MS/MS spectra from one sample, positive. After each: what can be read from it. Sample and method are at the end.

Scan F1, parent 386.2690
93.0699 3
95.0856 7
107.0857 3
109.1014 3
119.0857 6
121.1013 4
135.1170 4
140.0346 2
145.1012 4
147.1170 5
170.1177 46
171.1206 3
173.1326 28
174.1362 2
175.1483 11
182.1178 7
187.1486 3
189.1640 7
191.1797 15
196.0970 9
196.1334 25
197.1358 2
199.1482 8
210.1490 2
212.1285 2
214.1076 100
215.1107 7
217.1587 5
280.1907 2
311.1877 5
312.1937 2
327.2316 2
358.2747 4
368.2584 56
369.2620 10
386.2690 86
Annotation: Ion C24H36NO3+, likely [M+H]+ of C24H35NO3; structure open. Confidence 0.92. RT 622 s.
Assigned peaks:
386.2690 C24H36NO3+ (precursor)
368.2584 C24H34NO2+ loss of H2O
358.2747 C23H36NO2+ loss of CO
217.1587 C15H21O+
199.1482 C15H19+
196.1334 C11H18NO2+
196.0970 C10H14NO3+
191.1797 C14H23+
189.1640 C14H21+
182.1178 C10H16NO2+
175.1483 C13H19+
173.1326 C13H17+
170.1177 C9H16NO2+
147.1170 C11H15+
121.1013 C9H13+
119.0857 C9H11+
95.0856 C7H11+

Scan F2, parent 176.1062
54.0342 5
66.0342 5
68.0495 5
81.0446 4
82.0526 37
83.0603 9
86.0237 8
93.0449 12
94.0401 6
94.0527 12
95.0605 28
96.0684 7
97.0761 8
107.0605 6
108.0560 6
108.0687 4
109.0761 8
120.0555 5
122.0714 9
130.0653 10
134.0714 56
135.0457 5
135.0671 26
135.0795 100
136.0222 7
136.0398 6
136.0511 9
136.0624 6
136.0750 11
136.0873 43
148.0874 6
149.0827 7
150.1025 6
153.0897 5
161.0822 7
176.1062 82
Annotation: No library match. No confident formula. By mass alone: 161.0822 C8H9N4+, 148.0874 C8H10N3+, 136.0873 C7H10N3+, 135.0671 C6H7N4+, 134.0714 C7H8N3+, 130.0653 C9H8N+, 122.0714 C6H8N3+, 109.0761 C6H9N2+, 108.0560 C5H6N3+, 107.0605 C6H7N2+, 68.0495 C4H6N+, 66.0342 C4H4N+, 54.0342 C3H4N+. RT 634 s.

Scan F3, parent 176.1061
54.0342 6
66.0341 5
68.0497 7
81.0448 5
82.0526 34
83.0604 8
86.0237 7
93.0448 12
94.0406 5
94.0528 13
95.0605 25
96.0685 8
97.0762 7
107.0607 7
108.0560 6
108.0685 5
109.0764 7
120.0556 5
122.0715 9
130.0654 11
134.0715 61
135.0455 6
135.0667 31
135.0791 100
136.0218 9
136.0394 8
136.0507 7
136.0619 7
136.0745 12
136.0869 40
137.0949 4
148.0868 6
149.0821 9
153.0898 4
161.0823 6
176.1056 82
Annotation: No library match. No confident formula. Mass differences fit C2H6O to 130.0654. By mass alone: 161.0823 C8H9N4+, 149.0821 C7H9N4+, 148.0868 C8H10N3+, 136.0869 C7H10N3+, 135.0667 C6H7N4+, 134.0715 C7H8N3+, 130.0654 C9H8N+, 122.0715 C6H8N3+, 120.0556 C6H6N3+, 109.0764 C6H9N2+, 108.0560 C5H6N3+, 107.0607 C6H7N2+, 68.0497 C4H6N+, 66.0341 C4H4N+, 54.0342 C3H4N+. RT 622 s.

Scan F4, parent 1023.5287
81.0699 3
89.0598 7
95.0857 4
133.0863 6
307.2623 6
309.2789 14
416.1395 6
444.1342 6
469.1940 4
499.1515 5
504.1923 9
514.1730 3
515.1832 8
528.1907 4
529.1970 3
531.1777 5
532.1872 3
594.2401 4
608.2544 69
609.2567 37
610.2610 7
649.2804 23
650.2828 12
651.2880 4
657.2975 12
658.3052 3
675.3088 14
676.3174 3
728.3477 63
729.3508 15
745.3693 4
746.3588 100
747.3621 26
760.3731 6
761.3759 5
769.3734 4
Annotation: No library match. No confident formula. By mass alone: 133.0863 C6H13O3+, 89.0598 C4H9O2+. RT 633 s.

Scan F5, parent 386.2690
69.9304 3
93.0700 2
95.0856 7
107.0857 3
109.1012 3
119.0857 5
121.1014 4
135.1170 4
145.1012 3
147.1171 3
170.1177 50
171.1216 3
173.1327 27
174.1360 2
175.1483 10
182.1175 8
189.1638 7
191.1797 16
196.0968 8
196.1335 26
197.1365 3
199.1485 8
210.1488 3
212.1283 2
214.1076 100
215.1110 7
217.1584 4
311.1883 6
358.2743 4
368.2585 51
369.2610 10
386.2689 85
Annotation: Ion C24H36NO3+, likely [M+H]+ of C24H35NO3; structure open. Confidence 0.92. RT 633 s.
Assigned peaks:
386.2689 C24H36NO3+ (precursor)
368.2585 C24H34NO2+ loss of H2O
358.2743 C23H36NO2+ loss of CO
199.1485 C15H19+
196.1335 C11H18NO2+
196.0968 C10H14NO3+
191.1797 C14H23+
189.1638 C14H21+
182.1175 C10H16NO2+
175.1483 C13H19+
173.1327 C13H17+
170.1177 C9H16NO2+
135.1170 C10H15+
119.0857 C9H11+
95.0856 C7H11+

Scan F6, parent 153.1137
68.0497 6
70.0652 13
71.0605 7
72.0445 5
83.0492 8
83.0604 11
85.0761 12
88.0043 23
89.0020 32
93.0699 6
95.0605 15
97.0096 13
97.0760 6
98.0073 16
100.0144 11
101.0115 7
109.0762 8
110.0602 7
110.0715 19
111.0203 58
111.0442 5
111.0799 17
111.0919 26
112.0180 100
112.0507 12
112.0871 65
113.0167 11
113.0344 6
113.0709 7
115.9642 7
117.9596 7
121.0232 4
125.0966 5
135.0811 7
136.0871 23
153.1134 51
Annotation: The ion is C7H13N4+. RT 635 s.

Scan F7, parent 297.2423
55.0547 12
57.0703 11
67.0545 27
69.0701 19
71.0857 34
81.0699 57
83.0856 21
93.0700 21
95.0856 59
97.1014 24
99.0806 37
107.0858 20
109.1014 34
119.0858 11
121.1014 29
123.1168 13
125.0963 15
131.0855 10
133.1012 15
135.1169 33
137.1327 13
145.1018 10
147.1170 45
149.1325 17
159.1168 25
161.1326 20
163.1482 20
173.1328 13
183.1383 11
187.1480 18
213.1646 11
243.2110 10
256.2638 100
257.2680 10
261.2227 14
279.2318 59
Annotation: The ion is C18H33O3+. Confidence 1.00. RT 632 s.
Assigned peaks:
279.2318 C18H31O2+ loss of H2O
243.2110 C18H27+ loss of 3 H2O
213.1646 C16H21+ loss of C2H12O3
183.1383 C11H19O2+
163.1482 C12H19+
161.1326 C12H17+
159.1168 C12H15+
149.1325 C11H17+
147.1170 C11H15+
145.1018 C11H13+
137.1327 C10H17+
135.1169 C10H15+
133.1012 C10H13+
131.0855 C10H11+
125.0963 C8H13O+
123.1168 C9H15+
121.1014 C9H13+
119.0858 C9H11+
109.1014 C8H13+
107.0858 C8H11+
99.0806 C6H11O+
97.1014 C7H13+
95.0856 C7H11+
93.0700 C7H9+
83.0856 C6H11+
81.0699 C6H9+
71.0857 C5H11+
69.0701 C5H9+
67.0545 C5H7+
57.0703 C4H9+
55.0547 C4H7+

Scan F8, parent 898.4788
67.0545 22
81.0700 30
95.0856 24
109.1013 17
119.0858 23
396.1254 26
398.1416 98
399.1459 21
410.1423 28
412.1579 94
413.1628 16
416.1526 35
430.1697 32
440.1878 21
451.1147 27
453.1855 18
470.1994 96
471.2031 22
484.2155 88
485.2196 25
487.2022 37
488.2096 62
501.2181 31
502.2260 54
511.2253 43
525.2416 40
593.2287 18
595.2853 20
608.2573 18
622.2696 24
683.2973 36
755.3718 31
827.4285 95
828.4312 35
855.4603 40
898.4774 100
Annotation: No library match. No confident formula. By mass alone: 119.0858 C9H11+, 109.1013 C8H13+, 95.0856 C7H11+, 81.0700 C6H9+, 67.0545 C5H7+. RT 622 s.

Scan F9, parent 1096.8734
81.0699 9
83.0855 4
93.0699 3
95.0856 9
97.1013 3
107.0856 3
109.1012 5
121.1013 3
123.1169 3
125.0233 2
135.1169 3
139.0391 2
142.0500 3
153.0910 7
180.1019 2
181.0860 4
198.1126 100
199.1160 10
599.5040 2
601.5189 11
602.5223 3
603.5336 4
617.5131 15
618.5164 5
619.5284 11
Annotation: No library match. No confident formula. By mass alone: 109.1012 C8H13+, 95.0856 C7H11+, 81.0699 C6H9+. RT 621 s.

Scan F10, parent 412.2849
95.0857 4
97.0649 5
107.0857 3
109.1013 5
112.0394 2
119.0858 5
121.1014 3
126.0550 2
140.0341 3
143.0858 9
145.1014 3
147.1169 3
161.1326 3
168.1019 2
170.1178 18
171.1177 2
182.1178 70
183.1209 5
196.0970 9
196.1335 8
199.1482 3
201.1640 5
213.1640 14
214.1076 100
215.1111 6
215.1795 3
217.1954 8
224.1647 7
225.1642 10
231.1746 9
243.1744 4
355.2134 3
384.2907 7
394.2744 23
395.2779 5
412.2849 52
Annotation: The ion is C26H38NO3+. Class: Prenol lipids. Confidence 0.99. RT 628 s.
Assigned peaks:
412.2849 C26H38NO3+ (precursor)
394.2744 C26H36NO2+ loss of H2O
384.2907 C25H38NO2+ loss of CO
231.1746 C16H23O+
225.1642 C17H21+
224.1647 C13H22NO2+
217.1954 C16H25+
213.1640 C16H21+
201.1640 C15H21+
196.1335 C11H18NO2+
196.0970 C10H14NO3+
182.1178 C10H16NO2+
170.1178 C9H16NO2+
143.0858 C11H11+
119.0858 C9H11+
109.1013 C8H13+
97.0649 C6H9O+
95.0857 C7H11+

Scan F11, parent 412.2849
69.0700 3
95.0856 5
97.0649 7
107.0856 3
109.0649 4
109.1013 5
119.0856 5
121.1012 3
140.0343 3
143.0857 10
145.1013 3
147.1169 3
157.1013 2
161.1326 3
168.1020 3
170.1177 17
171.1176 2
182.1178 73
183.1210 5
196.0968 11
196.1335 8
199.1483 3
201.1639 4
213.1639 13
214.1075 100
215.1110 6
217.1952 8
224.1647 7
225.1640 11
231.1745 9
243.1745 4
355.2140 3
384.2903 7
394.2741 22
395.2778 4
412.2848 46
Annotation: The ion is C26H38NO3+. Class: Prenol lipids. Confidence 0.99. RT 617 s.
Assigned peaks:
412.2848 C26H38NO3+ (precursor)
394.2741 C26H36NO2+ loss of H2O
384.2903 C25H38NO2+ loss of CO
231.1745 C16H23O+
225.1640 C17H21+
224.1647 C13H22NO2+
217.1952 C16H25+
213.1639 C16H21+
201.1639 C15H21+
196.1335 C11H18NO2+
196.0968 C10H14NO3+
182.1178 C10H16NO2+
170.1177 C9H16NO2+
143.0857 C11H11+
119.0856 C9H11+
109.1013 C8H13+
97.0649 C6H9O+
95.0856 C7H11+

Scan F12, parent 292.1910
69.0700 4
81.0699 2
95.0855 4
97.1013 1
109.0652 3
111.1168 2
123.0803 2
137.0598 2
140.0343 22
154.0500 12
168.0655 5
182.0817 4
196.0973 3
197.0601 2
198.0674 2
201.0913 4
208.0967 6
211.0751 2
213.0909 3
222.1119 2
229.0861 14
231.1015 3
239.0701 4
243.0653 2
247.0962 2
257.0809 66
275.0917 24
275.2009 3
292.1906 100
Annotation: Ion C17H26NO3+, likely [M+H]+ of C17H25NO3; structure open. RT 637 s.

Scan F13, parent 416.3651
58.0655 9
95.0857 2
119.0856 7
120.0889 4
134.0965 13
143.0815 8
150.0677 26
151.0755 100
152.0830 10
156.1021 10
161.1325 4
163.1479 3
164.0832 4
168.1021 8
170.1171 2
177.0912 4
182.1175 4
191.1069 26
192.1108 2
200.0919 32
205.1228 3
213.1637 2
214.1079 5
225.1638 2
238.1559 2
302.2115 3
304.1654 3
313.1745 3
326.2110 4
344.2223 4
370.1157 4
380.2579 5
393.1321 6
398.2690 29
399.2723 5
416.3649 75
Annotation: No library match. No confident formula. By mass alone: 168.1021 C9H14NO2+, 156.1021 C8H14NO2+, 151.0755 C9H11O2+, 143.0815 C6H11N2O2+, 134.0965 C9H12N+, 119.0856 C9H11+, 58.0655 C3H8N+. RT 626 s.

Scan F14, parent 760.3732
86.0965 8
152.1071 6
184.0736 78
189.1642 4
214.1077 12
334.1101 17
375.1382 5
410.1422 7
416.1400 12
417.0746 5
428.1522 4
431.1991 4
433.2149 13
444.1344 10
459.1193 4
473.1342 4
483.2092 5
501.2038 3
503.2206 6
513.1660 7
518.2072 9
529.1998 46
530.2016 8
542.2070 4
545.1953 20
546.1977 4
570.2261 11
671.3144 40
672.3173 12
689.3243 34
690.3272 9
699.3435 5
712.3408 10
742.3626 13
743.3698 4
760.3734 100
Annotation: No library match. No confident formula. Mass differences fit H2O to 742.3626. By mass alone: 152.1071 C9H14NO+, 86.0965 C5H12N+. RT 630 s.

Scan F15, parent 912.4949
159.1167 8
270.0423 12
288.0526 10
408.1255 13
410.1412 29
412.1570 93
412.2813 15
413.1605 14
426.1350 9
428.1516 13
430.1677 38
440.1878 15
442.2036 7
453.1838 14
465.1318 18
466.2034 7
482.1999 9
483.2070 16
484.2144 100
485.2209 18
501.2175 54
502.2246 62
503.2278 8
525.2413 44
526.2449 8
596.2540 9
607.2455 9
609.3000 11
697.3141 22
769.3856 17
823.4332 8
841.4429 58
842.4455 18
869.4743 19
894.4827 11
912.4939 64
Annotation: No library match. No confident formula. Mass differences fit H2O to 894.4827. By mass alone: 159.1167 C12H15+. RT 635 s.

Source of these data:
Instrument: Q Exactive
Method: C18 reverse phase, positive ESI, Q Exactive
Run type: blank
Data set: Chemical and Genetic Fungal Diversity
